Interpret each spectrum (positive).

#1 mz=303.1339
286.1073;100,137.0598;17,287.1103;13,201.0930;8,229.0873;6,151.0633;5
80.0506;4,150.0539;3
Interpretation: [M+H]+ of C16H18N2O4; best candidate, uncertain: Aspergillspin B, OCC(O)C(O)CC(O)c1nccc2c1[nH]c1ccccc12. Likely class: Harmala alkaloids. This scan alone may not settle the call. Estimated probability 0.55. Eluted at 2.1 min.
Annotated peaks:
286.1073 C16H16NO4+ loss of NH3
137.0598 C8H9O2+
Ranked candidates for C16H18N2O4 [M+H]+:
Aspergillspin B, OCC(O)C(O)CC(O)c1nccc2c1[nH]c1ccccc12 0.55
not listed 0.45

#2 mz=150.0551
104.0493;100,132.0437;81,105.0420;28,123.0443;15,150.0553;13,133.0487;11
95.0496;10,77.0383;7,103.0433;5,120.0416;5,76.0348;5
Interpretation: Likely 5,6-Dihydroxyindole, Oc1cc2cc[nH]c2cc1O (C8H7NO2, [M+H]+). Likely class: Indoles and derivatives. Estimated probability 0.70. Eluted at 1.0 min.
Annotated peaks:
150.0553 C8H8NO2+ precursor
132.0437 C8H6NO+ loss of H2O
123.0443 C7H7O2+ loss of HCN
104.0493 C7H6N+ loss of CH2O2
95.0496 C6H7O+ loss of C2HNO
77.0383 C6H5+ phenyl
Ranked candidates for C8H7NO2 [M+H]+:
5,6-Dihydroxyindole, Oc1cc2cc[nH]c2cc1O 0.70
not listed 0.30

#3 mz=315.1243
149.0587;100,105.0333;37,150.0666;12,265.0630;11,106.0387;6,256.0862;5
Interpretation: Best ion formula, uncertain: C18H19O5+. This scan alone may not settle the call. Eluted at 1.7 min.

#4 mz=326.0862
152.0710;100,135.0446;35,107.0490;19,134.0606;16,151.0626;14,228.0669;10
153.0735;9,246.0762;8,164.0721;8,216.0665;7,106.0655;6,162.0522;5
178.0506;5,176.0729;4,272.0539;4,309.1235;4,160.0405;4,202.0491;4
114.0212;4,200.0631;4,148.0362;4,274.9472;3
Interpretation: Best ion formula, uncertain: C14H16NO8+. Estimated probability 0.79. Eluted at 0.7 min.
Annotated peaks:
246.0762 C13H12NO4+ loss of CH4O4
216.0665 C12H10NO3+
178.0506 C9H8NO3+
152.0710 C8H10NO2+
151.0626 C8H9NO2+•
135.0446 C8H7O2+
134.0606 C8H8NO+
107.0490 C7H7O+
106.0655 C7H8N+

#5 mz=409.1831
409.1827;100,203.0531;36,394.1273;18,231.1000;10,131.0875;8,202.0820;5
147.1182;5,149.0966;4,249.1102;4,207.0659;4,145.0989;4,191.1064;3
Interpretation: Best ion formula, uncertain: C19H30NaO8+. Estimated probability 0.85. Eluted at 3.1 min.
Annotated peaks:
409.1827 C19H30NaO8+ precursor
249.1102 C12H18NaO4+
231.1000 C12H16NaO3+
207.0659 C11H11O4+
203.0531 C6H12NaO6+
191.1064 C12H15O2+
149.0966 C10H13O+
Ranked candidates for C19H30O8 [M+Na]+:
Citroside A, CC(=O)C=C=C1C(C)(C)CC(O)CC1(C)OC1OC(CO)C(O)C(O)C1O 0.06
CC(=O)C=CC12OC1(C)CC(OC1OC(CO)C(O)C(O)C1O)CC2(C)C 0.05
not listed 0.89

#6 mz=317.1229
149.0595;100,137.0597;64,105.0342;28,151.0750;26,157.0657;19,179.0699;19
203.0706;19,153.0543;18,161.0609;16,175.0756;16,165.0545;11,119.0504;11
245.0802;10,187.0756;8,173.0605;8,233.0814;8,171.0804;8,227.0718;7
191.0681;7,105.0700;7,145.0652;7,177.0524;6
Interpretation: [M+H]+ of C14H20O8; a weak lead is Hydroxytyrosol 1-O-glucoside, OCC1OC(OCCc2ccc(O)c(O)c2)C(O)C(O)C1O or something close to it. Estimated probability 0.55. Eluted at 0.8 min.
Annotated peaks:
245.0802 C14H13O4+ loss of H8O4
233.0814 C13H13O4+ loss of CH8O4
203.0706 C12H11O3+
187.0756 C12H11O2+
179.0699 C10H11O3+
175.0756 C11H11O2+
173.0605 C11H9O2+
171.0804 C12H11O+
165.0545 C9H9O3+
157.0657 C11H9O+
153.0543 C8H9O3+
151.0750 C9H11O2+
149.0595 C9H9O2+
145.0652 C10H9O+
137.0597 C8H9O2+
105.0700 C8H9+
105.0342 C7H5O+
Ranked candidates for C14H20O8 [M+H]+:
Hydroxytyrosol 1-O-glucoside, OCC1OC(OCCc2ccc(O)c(O)c2)C(O)C(O)C1O 0.11
not listed 0.89

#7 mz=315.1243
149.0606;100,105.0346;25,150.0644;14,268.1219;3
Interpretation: Likely Diethylene glycol dibenzoate, O=C(OCCOCCOC(=O)c1ccccc1)c1ccccc1 (C18H18O5, [M+H]+). This scan alone may not settle the call. Estimated probability 0.81. Eluted at 1.7 min.
Annotated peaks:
149.0606 C9H9O2+ (*CCOC(=O)c1ccccc1)
Ranked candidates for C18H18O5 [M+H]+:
Diethylene glycol dibenzoate, O=C(OCCOCCOC(=O)c1ccccc1)c1ccccc1 0.81
not listed 0.19

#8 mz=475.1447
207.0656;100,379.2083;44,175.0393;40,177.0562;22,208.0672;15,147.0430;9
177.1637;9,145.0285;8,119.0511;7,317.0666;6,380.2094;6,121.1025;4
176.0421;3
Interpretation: C20H27O13+; most likely C20H26O13 as [M+H]+. No structure assigned. Likely class: Organooxygen compounds. This ion alone may not settle the call. Estimated probability 0.87. Eluted at 3.6 min.
Annotated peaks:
207.0656 C11H11O4+
177.1637 C13H21+
175.0393 C10H7O3+
145.0285 C9H5O2+

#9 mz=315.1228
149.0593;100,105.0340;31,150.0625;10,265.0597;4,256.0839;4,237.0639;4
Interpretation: [M+H]+ of C18H18O5; probably Diethylene glycol dibenzoate, O=C(OCCOCCOC(=O)c1ccccc1)c1ccccc1 or a near isomer. Estimated probability 0.89. Eluted at 1.5 min.
Annotated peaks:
149.0593 C9H9O2+
105.0340 C7H5O+
Ranked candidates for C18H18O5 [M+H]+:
Diethylene glycol dibenzoate, O=C(OCCOCCOC(=O)c1ccccc1)c1ccccc1 0.42
not listed 0.58

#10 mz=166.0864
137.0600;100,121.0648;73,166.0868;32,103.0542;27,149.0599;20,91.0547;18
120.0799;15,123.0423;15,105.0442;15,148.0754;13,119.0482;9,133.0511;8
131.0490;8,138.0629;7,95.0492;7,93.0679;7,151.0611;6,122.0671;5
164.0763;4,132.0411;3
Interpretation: [M+H]+ of C9H11NO2; best candidate, uncertain: Norsalsolinol, Oc1cc2c(cc1O)CNCC2. Likely class: Tetrahydroisoquinolines. Estimated probability 0.59. Eluted at 0.4 min.
Annotated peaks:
166.0868 C9H12NO2+ precursor
149.0599 C9H9O2+ loss of NH3
148.0754 C9H10NO+ loss of H2O
137.0600 C8H9O2+ loss of CH3N
131.0490 C9H7O+ loss of H2O + NH3
121.0648 C8H9O+ loss of CH3NO
120.0799 C8H10N+ loss of CH2O2
103.0542 C8H7+ loss of CH5NO2
95.0492 C6H7O+ loss of C3H5NO
91.0547 C7H7+ loss of C2H5NO2
Ranked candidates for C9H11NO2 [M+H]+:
Norsalsolinol, Oc1cc2c(cc1O)CNCC2 0.59
5-methyl-2,3-dihydro-1H-isoindole-4,6-diol, Cc1c(O)cc2c(c1O)CNC2 0.07
3-(azetidin-3-yl)benzene-1,2-diol, Oc1cccc(C2CNC2)c1O 0.07
1,2,3,4-tetrahydroisoquinoline-7,8-diol, Oc1ccc2c(c1O)CNCC2 0.04
not listed 0.23

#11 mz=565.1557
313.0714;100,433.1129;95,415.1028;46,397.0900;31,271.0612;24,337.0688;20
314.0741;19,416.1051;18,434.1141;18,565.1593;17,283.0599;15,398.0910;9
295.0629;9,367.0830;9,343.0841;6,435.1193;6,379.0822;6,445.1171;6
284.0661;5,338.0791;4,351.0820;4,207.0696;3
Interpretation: [M+H]+ of C26H28O14; a weak lead is O=c1cc(-c2ccc(O)cc2)oc2c(C3OC(CO)C(O)C(O)C3OC3OC(CO)C(O)C3O)c(O)cc(O)c12 or something close to it. Likely class: Flavonoids. Estimated probability 0.52. Eluted at 3.7 min.
Annotated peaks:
565.1593 C26H29O14+ precursor
433.1129 C21H21O10+
415.1028 C21H19O9+
313.0714 C17H13O6+
283.0599 C16H11O5+
271.0612 C15H11O5+
Ranked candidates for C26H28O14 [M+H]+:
Isovitexin 2''-O-arabinoside, O=c1cc(-c2ccc(O)cc2)oc2cc(O)c(C3OC(CO)C(O)C(O)C3OC3OCC(O)C(O)C3O)c(O)c12 0.10
O=c1cc(-c2ccc(O)cc2)oc2c(C3OC(CO)C(O)C(O)C3OC3OCC(O)C(O)C3O)c(O)cc(O)c12 0.06
O=c1cc(-c2ccc(O)cc2)oc2c(C3OC(CO)C(O)C(O)C3OC3OC(CO)C(O)C3O)c(O)cc(O)c12 0.04
not listed 0.80

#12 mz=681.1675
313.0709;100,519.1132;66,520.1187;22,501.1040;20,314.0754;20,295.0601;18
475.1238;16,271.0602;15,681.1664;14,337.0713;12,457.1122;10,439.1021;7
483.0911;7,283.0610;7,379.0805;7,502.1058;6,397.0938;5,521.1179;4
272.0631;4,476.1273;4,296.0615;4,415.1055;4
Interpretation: [M+H]+ of C30H32O18; a weak lead is O=C(O)CC(=O)OCC1OC(c2c(O)cc(O)c3c(=O)cc(-c4ccc(O)cc4)oc23)C(OC2OC(CO)C(O)C(O)C2O)C(O)C1O or something close to it. Estimated probability 0.51. Eluted at 3.9 min.
Annotated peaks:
681.1664 C30H33O18+ precursor
519.1132 C24H23O13+
501.1040 C24H21O12+
483.0911 C24H19O11+
475.1238 C23H23O11+
457.1122 C23H21O10+
439.1021 C23H19O9+
379.0805 C21H15O7+
337.0713 C19H13O6+
313.0709 C17H13O6+
295.0601 C17H11O5+
283.0610 C16H11O5+
271.0602 C15H11O5+
Ranked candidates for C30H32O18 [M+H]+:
O=C(O)CC(=O)OCC1OC(c2c(O)cc(O)c3c(=O)cc(-c4ccc(O)cc4)oc23)C(OC2OC(CO)C(O)C(O)C2O)C(O)C1O 0.42
not listed 0.58

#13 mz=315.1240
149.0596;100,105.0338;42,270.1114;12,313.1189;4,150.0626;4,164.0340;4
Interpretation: [M+H]+ of C18H18O5; probably Diethylene glycol dibenzoate, O=C(OCCOCCOC(=O)c1ccccc1)c1ccccc1 or a near isomer. Estimated probability 0.88. Eluted at 0.9 min.
Annotated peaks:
149.0596 C9H9O2+
105.0338 C7H5O+
Ranked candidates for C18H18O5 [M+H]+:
Diethylene glycol dibenzoate, O=C(OCCOCCOC(=O)c1ccccc1)c1ccccc1 0.42
not listed 0.58

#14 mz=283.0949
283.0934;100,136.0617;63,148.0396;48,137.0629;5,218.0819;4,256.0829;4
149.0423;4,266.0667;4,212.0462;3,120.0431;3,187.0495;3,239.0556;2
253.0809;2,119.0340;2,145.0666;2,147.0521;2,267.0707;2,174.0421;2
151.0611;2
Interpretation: Best ion formula, uncertain: C13H11N6O2+. Estimated probability 0.59. Eluted at 0.7 min.
Annotated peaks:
283.0934 C13H11N6O2+ precursor
266.0667 C13H8N5O2+ loss of NH3
256.0829 C12H10N5O2+ loss of HCN
212.0462 C11H6N3O2+ loss of C2H5N3
187.0495 C10H7N2O2+ loss of C3H4N4
148.0396 C8H6NO2+
136.0617 C5H6N5+
Ranked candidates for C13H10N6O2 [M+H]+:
C(=NNc1ncnc2nc[nH]c12)c1ccc2c(c1)OCO2 0.18
O=C(O)c1ccc(C=NNc2ncnc3nc[nH]c23)cc1 (in silico) 0.06
not listed 0.76

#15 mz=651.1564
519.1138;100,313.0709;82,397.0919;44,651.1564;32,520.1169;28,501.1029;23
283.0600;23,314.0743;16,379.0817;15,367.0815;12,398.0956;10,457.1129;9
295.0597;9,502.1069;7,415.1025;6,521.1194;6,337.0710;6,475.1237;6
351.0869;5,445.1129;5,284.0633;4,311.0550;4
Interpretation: [M+H]+ of C29H30O17; probably Vitexin 6''-O-malonyl 2''-O-xyloside, O=C(O)CC(=O)OCC1OC(c2c(O)cc(O)c3c(=O)cc(-c4ccc(O)cc4)oc23)C(OC2OCC(O)C(O)C2O)C(O)C1O or a near isomer. Estimated probability 0.79. Eluted at 3.9 min.
Annotated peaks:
651.1564 C29H31O17+ precursor
519.1138 C24H23O13+
501.1029 C24H21O12+
475.1237 C23H23O11+
457.1129 C23H21O10+
445.1129 C22H21O10+
415.1025 C21H19O9+
397.0919 C21H17O8+
379.0817 C21H15O7+
367.0815 C20H15O7+
351.0869 C20H15O6+
337.0710 C19H13O6+
313.0709 C17H13O6+
295.0597 C17H11O5+
283.0600 C16H11O5+

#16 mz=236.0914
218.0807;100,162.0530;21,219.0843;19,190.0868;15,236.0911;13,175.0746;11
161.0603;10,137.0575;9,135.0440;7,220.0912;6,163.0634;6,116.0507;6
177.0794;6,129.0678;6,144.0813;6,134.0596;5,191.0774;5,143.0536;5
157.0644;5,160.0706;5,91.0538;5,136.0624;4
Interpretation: C12H14NO4+; most likely C12H13NO4 as [M+H]+. No structure assigned. Estimated probability 0.74. Eluted at 0.5 min.
Annotated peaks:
236.0911 C12H14NO4+ precursor
218.0807 C12H12NO3+ loss of H2O
190.0868 C11H12NO2+ loss of CH2O2
175.0746 C11H11O2+ loss of CH3NO2
161.0603 C10H9O2+ loss of C2H5NO2
157.0644 C11H9O+ loss of CH5NO3
144.0813 C10H10N+ loss of C2H4O4
135.0440 C8H7O2+
134.0596 C8H8NO+
91.0538 C7H7+

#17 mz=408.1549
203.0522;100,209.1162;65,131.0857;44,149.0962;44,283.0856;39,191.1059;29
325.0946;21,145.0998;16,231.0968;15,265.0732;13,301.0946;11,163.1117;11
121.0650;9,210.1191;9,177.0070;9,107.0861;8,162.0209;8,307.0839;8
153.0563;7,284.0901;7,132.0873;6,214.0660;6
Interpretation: By mass alone: 163.1117 C11H15O+, 149.0962 C10H13O+, 131.0857 C10H11+, 121.0650 C8H9O+, 107.0861 C8H11+. Formula: undetermined. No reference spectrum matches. Eluted at 2.9 min.

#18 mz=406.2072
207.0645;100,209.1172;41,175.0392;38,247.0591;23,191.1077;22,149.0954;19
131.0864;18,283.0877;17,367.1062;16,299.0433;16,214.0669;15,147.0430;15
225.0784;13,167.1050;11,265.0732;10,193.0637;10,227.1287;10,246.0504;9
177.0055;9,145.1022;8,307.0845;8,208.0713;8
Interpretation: [M+NH4]+ of C18H28O9; a weak lead is 12:4+3O fatty acyl hexoside, O=C(O)CC1CCC(=O)C1CC=CCCOC1OC(CO)C(O)C(O)C1O or something close to it. This scan alone may not settle the call. Estimated probability 0.66. Eluted at 3.2 min.
Annotated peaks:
227.1287 C12H19O4+
209.1172 C12H17O3+
207.0645 C11H11O4+
191.1077 C12H15O2+
175.0392 C10H7O3+
149.0954 C10H13O+
145.1022 C11H13+
131.0864 C10H11+
Ranked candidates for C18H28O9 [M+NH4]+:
12:4+3O fatty acyl hexoside, O=C(O)CC1CCC(=O)C1CC=CCCOC1OC(CO)C(O)C(O)C1O 0.10
CC=CC(CC1C(=O)CCC1CC(=O)O)OC1OC(CO)C(O)C(O)C1O 0.06
beta-Glucopyranosyl-11-hydroxyjasmonic acid, CC(C=CCC1C(=O)CCC1CC(=O)O)OC1OC(CO)C(O)C(O)C1O 0.04
O=C(O)CC1CCC(=O)C1CC=CCCOC1C(CO)OC(O)C(O)C1O 0.03
not listed 0.77

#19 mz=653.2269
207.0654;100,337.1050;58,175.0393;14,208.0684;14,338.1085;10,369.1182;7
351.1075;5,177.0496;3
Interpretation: Formula: undetermined. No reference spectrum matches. Eluted at 3.1 min.

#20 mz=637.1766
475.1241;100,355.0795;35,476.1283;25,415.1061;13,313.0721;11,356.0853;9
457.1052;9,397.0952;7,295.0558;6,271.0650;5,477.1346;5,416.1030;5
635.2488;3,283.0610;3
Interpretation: Precursor loses C6H10O5 to 475.1241, C12H20O10 to 313.0721. Formula: undetermined. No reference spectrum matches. Eluted at 3.6 min.

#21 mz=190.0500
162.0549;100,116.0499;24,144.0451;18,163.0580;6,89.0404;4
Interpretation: Likely Kynurenic acid, O=C(O)c1cc(=O)c2ccccc2[nH]1 (C10H7NO3, [M+H]+). Likely class: Quinolines and derivatives. Estimated probability 0.80. Eluted at 1.4 min.
Annotated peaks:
162.0549 C9H8NO2+ loss of CO
144.0451 C9H6NO+ loss of CH2O2
116.0499 C8H6N+ loss of C2H2O3
Ranked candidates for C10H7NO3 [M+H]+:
Kynurenic acid, O=C(O)c1cc(=O)c2ccccc2[nH]1 0.80
8-hydroxy-2-quinolinecarboxylic acid, O=C(O)c1ccc2cccc(O)c2n1 0.05
not listed 0.15

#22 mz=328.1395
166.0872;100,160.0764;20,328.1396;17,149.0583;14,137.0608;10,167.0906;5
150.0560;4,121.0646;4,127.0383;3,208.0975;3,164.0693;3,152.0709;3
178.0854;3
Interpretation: Best ion formula, uncertain: C15H22NO7+. This ion alone may not settle the call. Estimated probability 0.71. Eluted at 0.5 min.
Annotated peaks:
328.1396 C15H22NO7+ precursor
166.0872 C9H12NO2+
160.0764 C10H10NO+

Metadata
Source given for the study: food metagenome
Mass spectrometer: maXis
Preparation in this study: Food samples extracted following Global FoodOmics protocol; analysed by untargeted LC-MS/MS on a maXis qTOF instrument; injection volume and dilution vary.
Method: dilution 1x
Material: red chard
Data set: GFOP - subsets - Qemistree
Repository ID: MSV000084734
